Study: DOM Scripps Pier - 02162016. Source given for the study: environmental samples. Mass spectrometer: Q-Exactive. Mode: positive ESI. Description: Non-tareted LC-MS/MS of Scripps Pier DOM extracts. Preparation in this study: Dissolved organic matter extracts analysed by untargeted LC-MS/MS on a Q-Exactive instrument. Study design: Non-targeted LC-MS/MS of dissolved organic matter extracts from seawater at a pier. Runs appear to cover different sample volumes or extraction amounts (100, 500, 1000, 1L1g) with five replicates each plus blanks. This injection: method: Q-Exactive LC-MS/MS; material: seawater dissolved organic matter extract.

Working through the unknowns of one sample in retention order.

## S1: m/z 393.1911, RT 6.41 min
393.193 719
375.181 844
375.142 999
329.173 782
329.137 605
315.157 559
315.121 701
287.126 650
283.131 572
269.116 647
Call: Composition C21H29O7+; not identified further. A better scan would help confirm this.

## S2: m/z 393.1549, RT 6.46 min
393.153 999 C20H25O8+ precursor
375.181 299
375.143 273 C20H23O7+ (loss of H2O)
357.170 199
347.149 209 C19H23O6+ (loss of CH2O2)
329.175 215
315.123 204 C18H19O5+ (loss of C2H6O3)
301.144 202 C18H21O4+ (loss of C2H4O4)
287.128 205 C17H19O4+
241.122 199 C16H17O2+
Call: Ion C20H25O8+, likely [M+H]+ of C20H24O8; structure open.

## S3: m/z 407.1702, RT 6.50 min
407.169 999 C21H27O8+ precursor
389.157 502
371.146 234
361.165 288 C20H25O6+ (loss of CH2O2)
343.154 394 C20H23O5+ (loss of CH2O2 + H2O)
329.138 410 C19H21O5+ (loss of C2H6O3)
311.127 270 C19H19O4+ (loss of C2H8O4)
301.143 263 C18H21O4+
297.148 245 C19H21O3+
283.133 322 C18H19O3+
Call: Ion C21H27O8+, likely [M+H]+ of C21H26O8; structure open.

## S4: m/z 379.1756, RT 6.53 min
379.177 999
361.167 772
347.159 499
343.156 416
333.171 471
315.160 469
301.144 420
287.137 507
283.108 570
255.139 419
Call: Mass differences fit CH2O2 to 333.171, CH2O2 + H2O to 315.160.

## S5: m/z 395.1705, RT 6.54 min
395.168 999 C20H27O8+ precursor
377.157 887
359.149 552 C20H23O6+ (loss of 2 H2O)
349.165 474 C19H25O6+ (loss of CH2O2)
331.154 613 C19H23O5+ (loss of CH2O2 + H2O)
317.138 583 C18H21O5+ (loss of C2H6O3)
299.127 536 C18H19O4+ (loss of C2H8O4)
285.148 512 C18H21O3+
271.133 569 C17H19O3+
243.138 490 C16H19O2+
Call: Ion C20H27O8+, likely [M+H]+ of C20H26O8; structure open.

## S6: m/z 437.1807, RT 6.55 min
437.180 999 C22H29O9+ precursor
419.166 388
405.155 277 C21H25O8+ (loss of CH4O)
401.152 271
373.164 345 C21H25O6+ (loss of CH2O2 + H2O)
359.150 336 C20H23O6+ (loss of C2H6O3)
341.143 305
313.143 417 C19H21O4+
295.132 300 C19H19O3+
119.086 272 C9H11+
Call: Ion C22H29O9+, likely [M+H]+ of C22H28O9; structure open. A better scan would help confirm this.

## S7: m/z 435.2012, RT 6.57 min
417.199 999
399.184 972
371.186 737 C22H27O5+ (loss of CH2O2 + H2O)
357.173 751
339.160 765 C21H23O4+ (loss of C2H8O4)
325.143 658 C20H21O4+
311.164 656 C20H23O3+
297.148 576
269.117 582 C17H17O3+
157.102 643 C12H13+
Call: Tentative composition C23H31O8+.

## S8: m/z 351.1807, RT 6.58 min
351.180 414 C19H27O6+ precursor
333.170 368 C19H25O5+ (loss of H2O)
333.133 251
315.158 270 C19H23O4+ (loss of 2 H2O)
305.138 194 C17H21O5+ (loss of C2H6O)
287.164 264 C18H23O3+ (loss of CH2O2 + H2O)
273.148 224 C17H21O3+ (loss of C2H6O3)
273.112 195 C16H17O4+ (loss of C3H10O2)
271.188 999
245.117 221 C15H17O3+
Call: Ion C19H27O6+, likely [M+H]+ of C19H26O6; structure open.

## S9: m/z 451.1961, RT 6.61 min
433.188 999 C23H29O8+ (loss of H2O)
415.173 652
401.161 648 C22H25O7+ (loss of CH6O2)
373.165 786 C21H25O6+ (loss of C2H6O3)
369.169 642 C22H25O5+ (loss of CH6O4)
355.154 791 C21H23O5+ (loss of C2H8O4)
327.159 748 C20H23O4+
227.107 653 C15H15O2+
119.086 665 C9H11+
107.086 740 C8H11+
Call: Ion C23H31O9+, likely [M+H]+ of C23H30O9; structure open.

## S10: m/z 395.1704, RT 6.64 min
395.169 999 C20H27O8+ precursor
377.158 762
363.143 478 C19H23O7+ (loss of CH4O)
345.134 453 C19H21O6+ (loss of CH6O2)
331.154 584 C19H23O5+ (loss of CH2O2 + H2O)
317.139 720 C18H21O5+ (loss of C2H6O3)
299.127 647 C18H19O4+ (loss of C2H8O4)
271.133 601 C17H19O3+
257.117 471 C16H17O3+
229.123 445 C15H17O2+
Call: Ion C20H27O8+, likely [M+H]+ of C20H26O8; structure open.

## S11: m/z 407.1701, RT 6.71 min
407.169 999 C21H27O8+ precursor
389.198 173
389.155 298
375.147 203
343.155 203 C20H23O5+ (loss of CH2O2 + H2O)
329.139 249 C19H21O5+ (loss of C2H6O3)
315.159 202 C19H23O4+ (loss of C2H4O4)
283.133 168 C18H19O3+
241.123 196 C16H17O2+
157.101 170 C12H13+
Call: Ion C21H27O8+, likely [M+H]+ of C21H26O8; structure open.

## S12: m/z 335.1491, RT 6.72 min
335.148 999 C18H23O6+ precursor
317.175 480
317.139 554 C18H21O5+ (loss of H2O)
289.143 404 C17H21O4+ (loss of CH2O2)
271.169 296
271.133 395 C17H19O3+ (loss of CH2O2 + H2O)
243.138 373 C16H19O2+ (loss of C2H4O4)
229.123 304 C15H17O2+
215.107 309 C14H15O2+
187.112 286 C13H15O+
Call: Ion C18H23O6+, likely [M+H]+ of C18H22O6; structure open.

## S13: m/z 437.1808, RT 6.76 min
437.180 999 C22H29O9+ precursor
419.167 328
373.161 254
359.149 330 C20H23O6+ (loss of C2H6O3)
341.139 299 C20H21O5+ (loss of C2H8O4)
327.160 244 C20H23O4+
313.143 308 C19H21O4+
295.132 286 C19H19O3+
267.138 234 C18H19O2+
173.096 247 C12H13O+
Call: Ion C22H29O9+, likely [M+H]+ of C22H28O9; structure open. Likely class: Prenol lipids.

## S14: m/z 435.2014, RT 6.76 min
417.197 999
399.183 848
371.188 940
357.170 780 C21H25O5+ (loss of C2H6O3)
357.137 610
353.176 750 C22H25O4+ (loss of CH6O4)
339.160 649 C21H23O4+ (loss of C2H8O4)
311.164 685 C20H23O3+
297.149 646 C19H21O3+
283.133 737 C18H19O3+
Call: Tentative composition C23H31O8+.

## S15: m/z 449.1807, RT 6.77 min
449.179 999 C23H29O9+ precursor
431.220 143
431.159 167
403.173 144
389.159 144 C21H25O7+ (loss of C2H4O2)
385.208 129
325.143 145 C20H21O4+
173.096 130 C12H13O+
135.081 140 C9H11O+
109.065 148 C7H9O+
Call: Tentative composition C23H29O9+.
